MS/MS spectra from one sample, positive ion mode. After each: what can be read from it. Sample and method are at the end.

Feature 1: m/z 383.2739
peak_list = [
    (89.0601,100,"C4H9O2+"),
    (85.1016,46,"C6H13+"),
    (88.0398,46,"C3H6NO2+"),
    (133.0859,46,"C6H13O3+"),
    (323.2427,13,"C16H35O6+ (loss of CH4N2O)"),
    (239.1488,13,"C10H23O6+ (loss of C7H16N2O)"),
    (177.1121,12,"C8H17O4+"),
    (129.1274,11,"C8H17O+"),
    (173.1534,11,"C10H21O2+"),
    (69.0705,7,"C5H9+")
]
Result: C17H39N2O7+; most likely C17H35NO7 as [M+NH4]+. No structure assigned. It comes off at 17.7 min.
Chance of each structure for C17H35NO7 [M+NH4]+: CCCCCCOCCOCCOCCOCCOCCOC(N)=O (in silico) 0.20; none of these 0.80

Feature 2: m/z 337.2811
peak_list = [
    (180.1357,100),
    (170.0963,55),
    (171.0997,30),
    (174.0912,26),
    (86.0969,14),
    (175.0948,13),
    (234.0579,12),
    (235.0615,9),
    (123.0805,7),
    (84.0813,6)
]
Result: Ion formula C18H38N2NaO2+; adduct and structure open. It comes off at 17.9 min.

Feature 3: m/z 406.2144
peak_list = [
    (336.1735,100),
    (86.0969,89,"C5H12N+"),
    (170.0962,85,"C12H12N+"),
    (174.0911,26,"C11H12NO+"),
    (234.0580,19,"C12H12NO2S+ (loss of C9H20N2O)"),
    (171.1038,13,"C12H13N+•"),
    (319.1473,13,"C17H23N2O2S+ (loss of C4H9NO)"),
    (406.2164,11,"C21H32N3O3S+ precursor"),
    (337.1765,10),
    (202.0859,7,"C12H12NO2+")
]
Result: Ion formula C21H32N3O3S+; adduct and structure open. Class: Naphthalenes. It comes off at 18.0 min.

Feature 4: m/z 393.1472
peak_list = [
    (323.1055,100),
    (84.0812,62,"C5H10N+"),
    (86.0969,51,"C5H12N+"),
    (220.9900,51),
    (306.0796,27,"C15H16NO4S+ (loss of C4H9NO)"),
    (250.0166,25,"C11H8NO4S+ (loss of C8H17NO)"),
    (242.1169,15),
    (156.1383,13,"C9H18NO+"),
    (324.1083,10),
    (71.0496,6,"C4H7O+")
]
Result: C19H25N2O5S+; most likely C19H24N2O5S as [M+H]+. No structure assigned. It comes off at 18.2 min.

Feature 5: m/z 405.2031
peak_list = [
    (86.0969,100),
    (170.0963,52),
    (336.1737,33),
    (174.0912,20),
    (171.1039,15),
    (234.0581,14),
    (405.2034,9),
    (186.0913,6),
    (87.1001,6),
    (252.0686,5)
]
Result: C21H30N3O3S+; most likely C21H29N3O3S as [M+H]+. No structure assigned. The selected precursor is its M+1 isotope peak. It comes off at 18.3 min.

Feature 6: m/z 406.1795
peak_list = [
    (336.1736,100),
    (86.0969,80,"C5H12N+"),
    (170.0962,48,"C12H12N+"),
    (174.0912,21,"C11H12NO+"),
    (234.0580,15,"C12H12NO2S+ (loss of C8H16N2O2)"),
    (171.1038,12,"C12H13N+•"),
    (252.0684,10),
    (319.1472,8,"C17H23N2O2S+ (loss of C3H5NO2)"),
    (337.1763,7),
    (113.1074,6,"C6H13N2+")
]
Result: C20H28N3O4S+; most likely C20H27N3O4S as [M+H]+. No structure assigned. It comes off at 18.3 min.
Chance of each structure for C20H27N3O4S [M+H]+: CC(=O)C(=O)NCCCCCNS(=O)(=O)c1cccc2c(N(C)C)cccc12 (in silico) 0.13; none of these 0.87

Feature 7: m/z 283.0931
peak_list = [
    (90.0342,100,"C6H4N+ (loss of C7H7N5O2)"),
    (148.0504,40,"C7H6N3O+ (loss of C6H5N3O)"),
    (78.0343,15,"C5H4N+"),
    (65.0392,12,"C5H5+"),
    (167.0727,8),
    (195.0790,8),
    (91.0421,5),
    (136.0505,5,"C6H6N3O+ (loss of C7H5N3O)"),
    (92.0498,4,"C6H6N+ (loss of C7H5N5O2)"),
    (97.0652,4)
]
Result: [M+H]+ of C13H10N6O2; a weak lead is 1-(benzotriazol-1-yloxymethoxy)benzotriazole, c1ccc2c(c1)nnn2OCOn1nnc2ccccc21 or something close to it. It comes off at 18.3 min.
Chance of each structure for C13H10N6O2 [M+H]+: 1-(benzotriazol-1-yloxymethoxy)benzotriazole, c1ccc2c(c1)nnn2OCOn1nnc2ccccc21 0.43; N,N'-bis(2,1,3-benzoxadiazol-4-yl)methanediamine, c1cc(NCNc2cccc3nonc23)c2nonc2c1 0.06; none of these 0.51

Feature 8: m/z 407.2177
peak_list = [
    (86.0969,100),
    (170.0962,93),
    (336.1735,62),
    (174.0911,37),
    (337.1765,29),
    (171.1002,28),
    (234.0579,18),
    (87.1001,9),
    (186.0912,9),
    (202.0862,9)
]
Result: C21H32N3O3S+; most likely C21H31N3O3S as [M+H]+. No structure assigned. Class: Naphthalenes. The selected precursor is its M+1 isotope peak. It comes off at 18.3 min.

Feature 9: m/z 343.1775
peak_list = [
    (89.0601,100,"C4H9O2+"),
    (71.0861,44,"C5H11+"),
    (151.0964,31,"C6H15O4+ (loss of C8H16O3S)"),
    (57.0706,28,"C4H9+"),
    (133.0859,21,"C6H13O3+"),
    (107.0706,5,"C4H11O3+"),
    (137.0962,5,"C9H13O+"),
    (172.1149,3),
    (172.1691,3)
]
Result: [M+H]+ of C14H30O7S; a weak lead is 2-[2-(2-octoxyethoxy)ethoxy]ethyl hydrogen sulfate, CCCCCCCCOCCOCCOCCOS(=O)(=O)O or something close to it. Class: Organic sulfuric acids and derivatives. It comes off at 18.4 min.
Chance of each structure for C14H30O7S [M+H]+: 2-[2-(2-octoxyethoxy)ethoxy]ethyl hydrogen sulfate, CCCCCCCCOCCOCCOCCOS(=O)(=O)O 0.41; none of these 0.59

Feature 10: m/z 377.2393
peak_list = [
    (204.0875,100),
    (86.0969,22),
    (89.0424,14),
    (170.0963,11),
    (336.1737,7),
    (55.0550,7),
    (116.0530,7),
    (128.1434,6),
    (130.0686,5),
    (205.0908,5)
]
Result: Small ions: 128.1434 C8H18N+, 86.0969 C5H12N+. Often a marker: 86.0969 (leucine or isoleucine immonium); isomers are possible. It comes off at 18.4 min.

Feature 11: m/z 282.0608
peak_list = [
    (90.0342,100,"C6H4N+ (loss of C7H12O2S2)"),
    (97.0651,57,"C6H9O+ (loss of C7H7NOS2)"),
    (148.0504,48),
    (115.0755,18,"C6H11O2+ (loss of C7H5NS2)"),
    (78.0343,15,"C5H4N+"),
    (167.9935,13,"C7H6NS2+ (loss of C6H10O2)"),
    (195.0791,12),
    (65.0392,12,"C5H5+"),
    (224.0196,12,"C10H10NOS2+ (loss of C3H6O)"),
    (167.0727,10,"C12H9N+•")
]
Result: C13H16NO2S2+; most likely C13H15NO2S2 as [M+H]+. No structure assigned. Class: Benzothiazoles. This scan alone may not settle the call. It comes off at 18.5 min.
Chance of each structure for C13H15NO2S2 [M+H]+: CC(=O)CC(O)CCSc1nc2ccccc2s1 (in silico) 0.06; CC(=O)CC(C)(O)CSc1nc2ccccc2s1 (in silico) 0.04; none of these 0.90

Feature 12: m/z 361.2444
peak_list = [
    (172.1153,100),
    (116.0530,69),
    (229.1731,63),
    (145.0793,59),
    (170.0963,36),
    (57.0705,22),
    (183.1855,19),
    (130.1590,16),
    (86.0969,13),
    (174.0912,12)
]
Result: Small ions: 130.1590 C8H20N+, 86.0969 C5H12N+. It comes off at 18.7 min.

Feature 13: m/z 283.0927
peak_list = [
    (90.0342,100,"C6H4N+ (loss of C7H7N5O2)"),
    (148.0504,39,"C7H6N3O+ (loss of C6H5N3O)"),
    (97.0651,16),
    (78.0343,15,"C5H4N+"),
    (65.0392,11,"C5H5+"),
    (167.0728,8),
    (195.0789,7),
    (92.0499,6,"C6H6N+ (loss of C7H5N5O2)"),
    (91.0424,4),
    (115.0755,4)
]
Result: [M+H]+ of C13H10N6O2; a weak lead is 1-(benzotriazol-1-yloxymethoxy)benzotriazole, c1ccc2c(c1)nnn2OCOn1nnc2ccccc21 or something close to it. It comes off at 18.8 min.
Chance of each structure for C13H10N6O2 [M+H]+: 1-(benzotriazol-1-yloxymethoxy)benzotriazole, c1ccc2c(c1)nnn2OCOn1nnc2ccccc21 0.43; N,N'-bis(2,1,3-benzoxadiazol-4-yl)methanediamine, c1cc(NCNc2cccc3nonc23)c2nonc2c1 0.06; none of these 0.51

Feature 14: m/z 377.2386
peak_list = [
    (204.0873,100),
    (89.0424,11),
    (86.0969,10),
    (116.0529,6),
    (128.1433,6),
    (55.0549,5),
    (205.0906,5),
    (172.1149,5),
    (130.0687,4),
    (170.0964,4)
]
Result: Small ions: 128.1433 C8H18N+, 86.0969 C5H12N+. Formula candidates: C16H33N4O6+ 0.13. It comes off at 18.9 min.

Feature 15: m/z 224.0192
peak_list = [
    (224.0196,100,"C10H10NOS2+ precursor"),
    (167.9935,16,"C7H6NS2+ from *Sc1nc2ccccc2s1"),
    (182.0092,16,"C8H8NS2+ (loss of C2H2O)"),
    (162.0371,11,"C9H8NS+ (loss of CH2OS)"),
    (148.0214,9,"C8H6NS+ (loss of C2H4OS)"),
    (166.9856,8,"C7H5NS2+•"),
    (181.0013,5,"C8H7NS2+•"),
    (191.0398,3,"C10H9NOS+•"),
    (190.0318,3,"C10H8NOS+ (loss of H2S)"),
    (179.9935,2,"C8H6NS2+ (loss of C2H4O)")
]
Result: Likely 1-(1,3-benzothiazol-2-ylsulfanyl)propan-2-one, CC(=O)CSc1nc2ccccc2s1 (C10H9NOS2, [M+H]+). Class: Benzothiazoles. It comes off at 19.1 min.
Chance of each structure for C10H9NOS2 [M+H]+: 1-(1,3-benzothiazol-2-ylsulfanyl)propan-2-one, CC(=O)CSc1nc2ccccc2s1 0.76; none of these 0.24

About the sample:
Source given for the study: environmental samples
Method: carboxylic derivatization
Dataset: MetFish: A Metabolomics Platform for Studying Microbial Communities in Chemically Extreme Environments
